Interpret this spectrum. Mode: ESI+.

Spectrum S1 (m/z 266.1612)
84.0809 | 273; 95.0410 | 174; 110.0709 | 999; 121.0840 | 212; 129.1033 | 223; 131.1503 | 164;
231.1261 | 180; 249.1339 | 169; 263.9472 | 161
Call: Ion formula probably C12H20N5O2+. A better scan would help confirm this. Confidence 0.77. RT = 1049 s CE 50.
Annotated peaks: m/z 84.0809 C5H10N+; m/z 110.0709 C5H8N3+; m/z 249.1339 C12H17N4O2+ (NH3 lost)

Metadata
MS platform: Thermo Orbitrap Exploris 240
Run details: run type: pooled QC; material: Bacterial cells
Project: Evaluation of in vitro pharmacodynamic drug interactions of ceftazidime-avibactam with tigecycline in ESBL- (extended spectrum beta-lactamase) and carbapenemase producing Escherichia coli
